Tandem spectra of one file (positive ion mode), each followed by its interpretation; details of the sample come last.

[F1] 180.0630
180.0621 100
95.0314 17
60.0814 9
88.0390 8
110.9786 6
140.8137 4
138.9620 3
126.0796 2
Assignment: Small ions: 88.0390 C3H6NO2+, 60.0814 C3H10N+. RT 99 s.

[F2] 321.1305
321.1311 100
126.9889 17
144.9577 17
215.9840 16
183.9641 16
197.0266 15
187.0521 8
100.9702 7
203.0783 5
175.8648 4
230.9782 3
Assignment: Best ion formula, uncertain: C15H22NaO6+. This scan alone may not settle the call. RT 180 s.

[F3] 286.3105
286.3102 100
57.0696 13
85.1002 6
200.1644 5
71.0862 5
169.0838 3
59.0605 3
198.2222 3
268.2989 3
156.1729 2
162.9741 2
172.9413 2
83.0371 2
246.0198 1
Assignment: Best ion formula, uncertain: C18H40NO+. RT 232 s.
Chance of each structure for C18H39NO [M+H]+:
- 4-(tetradecylamino)butan-2-ol, CCCCCCCCCCCCCCNCCC(C)O (0.10)
- 2-hexadecoxyethanamine, CCCCCCCCCCCCCCCCOCCN (0.05)
- other (0.85)
Peak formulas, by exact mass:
- 57.0696 C4H9+
- 71.0862 C5H11+
- 85.1002 C6H13+
- 198.2222 C13H28N+ (loss of C5H12O)
- 268.2989 C18H38N+ (loss of H2O)
- 286.3102 C18H40NO+ precursor

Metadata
Species: Phaeobacter piscinae
Instrument: 6540 Q-TOF LC/MS
Preparation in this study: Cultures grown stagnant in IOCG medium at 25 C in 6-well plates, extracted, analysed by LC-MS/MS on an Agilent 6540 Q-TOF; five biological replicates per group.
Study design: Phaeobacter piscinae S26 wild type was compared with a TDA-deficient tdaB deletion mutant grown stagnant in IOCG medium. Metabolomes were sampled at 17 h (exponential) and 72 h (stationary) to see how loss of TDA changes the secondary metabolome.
Strain: S26
Genome: PRJNA266107
Time: 72 h
Genotype: tdaB deletion mutant
Dataset: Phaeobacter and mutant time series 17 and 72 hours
